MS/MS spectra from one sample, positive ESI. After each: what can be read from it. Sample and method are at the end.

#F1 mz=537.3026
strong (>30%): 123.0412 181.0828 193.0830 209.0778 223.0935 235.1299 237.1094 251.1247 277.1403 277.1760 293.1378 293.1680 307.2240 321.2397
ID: Ranked ion formulas (unconfirmed): C27H46NaO9+ (95% of fragment height). It comes off at 542 s.

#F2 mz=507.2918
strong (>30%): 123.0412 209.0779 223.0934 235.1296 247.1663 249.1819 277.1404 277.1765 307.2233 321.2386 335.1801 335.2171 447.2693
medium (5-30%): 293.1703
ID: Neutral losses: C2H4O2 to 447.2693. Ranked ion formulas (unconfirmed): C26H44NaO8+ (100% of fragment height). It comes off at 542 s.

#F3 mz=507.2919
strong (>30%): 209.0780 [C9H14NaO4+] 223.0938 [C10H16NaO4+] 235.1303 [C12H20NaO3+] 249.1819 [C14H26NaO2+] 307.2234 [C17H32NaO3+] 321.2391 [C18H34NaO3+] 335.1844 447.2698 [C24H40NaO6+ (C2H4O2 lost)]
medium (5-30%): 123.0385 247.1667 [C14H24NaO2+] 277.1407 277.1768 [C15H26NaO3+] 293.1727 335.2208
ID: Tentative composition C26H44NaO8+. This scan alone may not settle the call. It comes off at 543 s.

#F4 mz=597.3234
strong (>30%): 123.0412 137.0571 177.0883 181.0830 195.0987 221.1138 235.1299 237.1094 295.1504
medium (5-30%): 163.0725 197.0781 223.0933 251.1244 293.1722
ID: Ranked ion formulas (unconfirmed): C29H50NaO11+ (100% of fragment height). It comes off at 543 s.

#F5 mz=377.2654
strong (>30%): 377.2637 [C21H38NaO4+ precursor]
medium (5-30%): 263.1608 [C14H24NaO3+] 277.1763 [C15H26NaO3+] 319.2228 [C18H32NaO3+ (C3H6O lost)]
weak (<5%): 95.0851 [C7H11+] 109.1006 [C8H13+] 123.0798 123.1161 [C9H15+] 149.1322 [C11H17+] 219.1352 [C12H20NaO2+] 317.2069 [C18H30NaO3+ (C3H8O lost)] 319.1881 [C17H28NaO4+ (C4H10 lost)] 359.2556 [C21H36NaO3+ (H2O lost)] 359.2909
ID: Ion C21H38NaO4+, likely [M+Na]+ of C21H38O4; structure open. It comes off at 549 s.

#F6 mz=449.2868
strong (>30%): 449.2880 [C24H42NaO6+ precursor]
medium (5-30%): 109.1008 [C8H13+] 123.0413 123.0800 193.0830 [C9H14NaO3+] 279.1923 [C15H28NaO3+] 319.1869 [C17H28NaO4+] 319.2237 335.2188 375.2494 389.2267 [C21H34NaO5+ (C3H8O lost)] 389.2648 [C22H38NaO4+ (C2H4O2 lost)] 391.2434 [C21H36NaO5+ (C3H6O lost)] 431.2735 [C24H40NaO5+ (H2O lost)]
ID: Ion C24H42NaO6+, likely [M+Na]+ of C24H42O6; structure open. This scan alone may not settle the call. It comes off at 553 s.

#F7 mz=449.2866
strong (>30%): 449.2868 [C24H42NaO6+ precursor]
medium (5-30%): 123.0412 123.0800 193.0830 [C9H14NaO3+] 277.1407 [C14H22NaO4+] 279.1922 [C15H28NaO3+] 291.1546 [C15H24NaO4+] 319.1865 [C17H28NaO4+] 319.2219 [C18H32NaO3+] 347.2904 [C21H40NaO2+] 389.2258 389.2671 391.2427 [C21H36NaO5+ (C3H6O lost)] 431.2732 [C24H40NaO5+ (H2O lost)]
ID: Ion C24H42NaO6+, likely [M+Na]+ of C24H42O6; structure open. It comes off at 554 s.

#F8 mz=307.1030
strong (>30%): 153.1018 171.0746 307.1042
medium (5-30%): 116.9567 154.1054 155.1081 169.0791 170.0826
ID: Tentative composition C12H22N2O3PS+. The selected precursor is its M+2 isotope peak. It comes off at 559 s.

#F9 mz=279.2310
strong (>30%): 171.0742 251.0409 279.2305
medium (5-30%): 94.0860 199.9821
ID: Composition C18H31O2+; not identified further. This scan alone may not settle the call. It comes off at 559 s.

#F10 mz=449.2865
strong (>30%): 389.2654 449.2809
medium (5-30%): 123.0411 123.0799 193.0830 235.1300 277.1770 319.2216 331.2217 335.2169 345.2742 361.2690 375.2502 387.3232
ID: Neutral losses: C2H4O2 to 389.2654. Ranked ion formulas (unconfirmed): C24H42NaO6+ (91% of fragment height). It comes off at 565 s.

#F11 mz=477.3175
strong (>30%): 417.2986 477.3199 [C26H46NaO6+ precursor]
medium (5-30%): 123.0779 249.1820 [C14H26NaO2+] 305.2077 [C17H30NaO3+] 307.2230 [C17H32NaO3+] 319.2235 321.2377 [C18H34NaO3+] 363.2492 [C20H36NaO4+] 375.2495 377.2650 403.2823 419.2730 [C23H40NaO5+ (C3H6O lost)] 459.3086 [C26H44NaO5+ (H2O lost)]
ID: Ion C26H46NaO6+, likely [M+Na]+ of C26H46O6; structure open. It comes off at 565 s.

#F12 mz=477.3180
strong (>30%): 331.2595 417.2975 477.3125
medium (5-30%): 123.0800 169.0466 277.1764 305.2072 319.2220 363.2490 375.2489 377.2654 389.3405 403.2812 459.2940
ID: Neutral losses: C2H4O2 to 417.2975, C6H10O4 to 331.2595. Ranked ion formulas (unconfirmed): C26H46NaO6+ (89% of fragment height). It comes off at 576 s.

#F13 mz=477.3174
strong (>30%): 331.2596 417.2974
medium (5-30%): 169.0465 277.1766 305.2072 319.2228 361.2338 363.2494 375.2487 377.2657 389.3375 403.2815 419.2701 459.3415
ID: Neutral losses: C2H4O2 to 417.2974, C6H10O4 to 331.2596. It comes off at 578 s.

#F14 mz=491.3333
strong (>30%): 319.2248 377.2654 491.3372 [C27H48NaO6+ precursor]
medium (5-30%): 319.1882 [C17H28NaO4+] 391.2812 403.3188 429.3337 [C26H46NaO3+ (CH2O3 lost)] 431.2686 431.3239 433.2921 473.3224 [C27H46NaO5+ (H2O lost)]
weak (<5%): 123.0801 277.1773 373.2697 [C22H38NaO3+]
ID: Ion C27H48NaO6+, likely [M+Na]+ of C27H48O6; structure open. It comes off at 578 s.

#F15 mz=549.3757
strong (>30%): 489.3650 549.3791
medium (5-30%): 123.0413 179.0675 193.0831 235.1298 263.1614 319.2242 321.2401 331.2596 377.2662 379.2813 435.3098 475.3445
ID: Not annotated. It comes off at 590 s.

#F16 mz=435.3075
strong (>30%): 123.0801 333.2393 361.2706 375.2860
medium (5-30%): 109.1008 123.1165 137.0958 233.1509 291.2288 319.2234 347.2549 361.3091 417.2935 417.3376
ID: Neutral losses: C2H4O2 to 375.2860, C2H2O3 to 361.3091. Fragments with one fitting formula: 123.1165 C9H15+, 109.1008 C8H13+. Ranked ion formulas (unconfirmed): C24H44NaO5+ (96% of fragment height); C21H43N2O7+ (90% of fragment height). It comes off at 600 s.

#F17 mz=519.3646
strong (>30%): 459.3464 519.3675 [C29H52NaO6+ precursor]
medium (5-30%): 179.0675 [C8H12NaO3+] 193.0831 [C9H14NaO3+] 291.2289 331.2598 347.2543 [C20H36NaO3+] 349.2700 [C20H38NaO3+] 363.2859 405.2969 417.2952 [C24H42NaO4+] 419.3129 445.3303 461.3222
ID: Ion C29H52NaO6+, likely [M+Na]+ of C29H52O6; structure open. It comes off at 600 s.

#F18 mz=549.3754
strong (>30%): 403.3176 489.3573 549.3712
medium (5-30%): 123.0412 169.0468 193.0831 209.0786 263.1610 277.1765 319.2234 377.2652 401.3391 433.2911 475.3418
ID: Neutral losses: C6H10O4 to 403.3176. Ranked ion formulas (unconfirmed): C30H54NaO7+ (100% of fragment height). Top candidate: [M+Na]+ of C30H54O7. Under C30H54NaO7+: assigned ions: 433.2911 C24H42NaO5+, 319.2234 C18H32NaO3+, 277.1765 C15H26NaO3+, 263.1610 C14H24NaO3+, 209.0786 C9H14NaO4+, 193.0831 C9H14NaO3+, 169.0468 C6H10NaO4+. It comes off at 605 s.

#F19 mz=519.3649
strong (>30%): 459.3460 519.3643 [C29H52NaO6+ precursor]
medium (5-30%): 291.2289 347.2545 349.2706 361.2701 403.2806 [C23H40NaO4+] 405.2969 417.2956 [C24H42NaO4+] 419.3145 431.3547 445.3294 461.3187 501.3494
ID: Ion C29H52NaO6+, likely [M+Na]+ of C29H52O6; structure open. It comes off at 606 s.

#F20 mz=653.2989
strong (>30%): 313.1195 367.1661 369.1818 [C19H30O5P+] 597.2366 [C29H43O9P2+ (C4H8 lost)]
medium (5-30%): 83.0488 [C5H7O+] 123.0414 181.0257 [C5H10O5P+] 229.0620 [C10H14O4P+] 283.1089 337.1564 370.1854 541.1741 [C25H35O9P2+] 598.2409 653.2985 [C33H51O9P2+ precursor]
ID: Tentative composition C33H51O9P2+. It comes off at 610 s.

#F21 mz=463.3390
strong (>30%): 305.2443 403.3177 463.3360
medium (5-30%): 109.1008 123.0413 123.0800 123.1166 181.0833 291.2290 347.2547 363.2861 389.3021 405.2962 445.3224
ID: Neutral losses: C2H4O2 to 403.3177. Fragments with one fitting formula: 123.1166 C9H15+, 109.1008 C8H13+. Ranked ion formulas (unconfirmed): C26H48NaO5+ (95% of fragment height). It comes off at 612 s.

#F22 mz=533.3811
strong (>30%): 361.2701 419.3130 533.3843 [C30H54NaO6+ precursor]
medium (5-30%): 277.1760 [C15H26NaO3+] 289.2127 [C17H30NaO2+] 319.2234 [C18H32NaO3+] 331.2583 [C20H36NaO2+] 433.3286 445.3679 [C29H49O3+ (CH5NaO3 lost)] 471.3813 [C29H52NaO3+ (CH2O3 lost)] 473.3245 [C27H46NaO5+ (C3H8O lost)] 473.3754 475.3375 515.3688 [C30H52NaO5+ (H2O lost)]
ID: Ion C30H54NaO6+, likely [M+Na]+ of C30H54O6; structure open. It comes off at 612 s.

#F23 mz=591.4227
strong (>30%): 531.4081 591.4211 [C33H60NaO7+ precursor]
medium (5-30%): 109.1009 [C8H13+] 123.0412 123.0802 193.0834 [C9H14NaO3+] 209.0777 [C9H14NaO4+] 377.2639 [C21H38NaO4+] 419.3126 475.3370 [C27H48NaO5+] 517.3896 [C32H53O5+ (CH7NaO2 lost)] 529.4410 533.3796 573.4066
ID: Ion C33H60NaO7+, likely [M+Na]+ of C33H60O7; structure open. It comes off at 628 s.
Candidates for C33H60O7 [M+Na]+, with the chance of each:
- CCCC(C)C=C(C)C(O)C(C)C=CCCC(O)C(C)C(O)C(C)C(O)C(C)C1OC(C(C)C(=O)O)CCC1C (10%)
- something else (90%)

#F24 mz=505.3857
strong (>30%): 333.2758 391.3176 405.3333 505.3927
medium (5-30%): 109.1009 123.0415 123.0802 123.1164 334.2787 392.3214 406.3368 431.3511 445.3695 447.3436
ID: Fragments with one fitting formula: 123.1164 C9H15+, 109.1009 C8H13+. It comes off at 631 s.

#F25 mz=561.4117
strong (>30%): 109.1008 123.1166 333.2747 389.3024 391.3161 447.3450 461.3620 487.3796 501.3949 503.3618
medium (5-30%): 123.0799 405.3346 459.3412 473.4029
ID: Fragments with one fitting formula: 123.1166 C9H15+, 109.1008 C8H13+. It comes off at 633 s.

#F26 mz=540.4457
strong (>30%): 89.0593 133.0857
medium (5-30%): 71.0852 [C5H11+] 85.1008 [C6H13+] 107.0699 [C4H11O3+] 130.0860 177.1119 327.2007 [C14H31O8+]
weak (<5%): 57.0703 [C4H9+] 239.1483 [C10H23O6+] 283.1740 [C12H27O7+]
ID: [M+NH4]+ of C28H58O8; a weak lead is CCCCCCCCCCCCCCOCCOCCOCCOCCOCCOCCOCCO or something close to it. It comes off at 641 s.
Candidates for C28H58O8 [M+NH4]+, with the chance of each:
- CCCCCCCCCCCCCCOCCOCCOCCOCCOCCOCCOCCO (58%)
- something else (42%)

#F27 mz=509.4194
strong (>30%): 95.0853 [C7H11+] 97.1009 [C7H13+] 109.1009 [C8H13+] 111.1165 [C8H15+] 123.1166 [C9H15+] 137.0958 [C9H13O+] 137.1324 [C10H17+] 151.1480 [C11H19+] 155.1065 [C9H15O2+] 455.3879 [C31H51O2+ (3 H2O lost)] 473.3965 [C31H53O3+ (2 H2O lost)]
medium (5-30%): 69.0696 [C5H9+] 83.0853 [C6H11+] 445.4029 [C30H53O2+ (CH2O2 + H2O lost)]
ID: Tentative composition C31H57O5+. It comes off at 647 s.

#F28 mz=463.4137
strong (>30%): 83.0851 [C6H11+] 95.0851 [C7H11+] 109.1008 [C8H13+] 111.1164 [C8H15+] 123.1164 [C9H15+] 137.0958 [C9H13O+] 137.1321 [C10H17+] 151.1478 [C11H19+] 155.1062 [C9H15O2+]
medium (5-30%): 69.0704 [C5H9+] 97.1007 [C7H13+] 121.1009 [C9H13+] 123.0802 291.1925
ID: Tentative composition C30H55O3+. It comes off at 656 s.

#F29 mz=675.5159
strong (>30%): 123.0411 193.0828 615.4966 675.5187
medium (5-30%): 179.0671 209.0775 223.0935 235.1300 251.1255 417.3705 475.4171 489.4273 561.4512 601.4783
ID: Neutral losses: C2H4O2 to 615.4966. Ranked ion formulas (unconfirmed): C39H72NaO7+ (91% of fragment height). It comes off at 670 s.

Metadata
Mass spectrometer: LTQ Orbitrap Elite
Run type: standard
Material: sea spray aerosol on filter
Title: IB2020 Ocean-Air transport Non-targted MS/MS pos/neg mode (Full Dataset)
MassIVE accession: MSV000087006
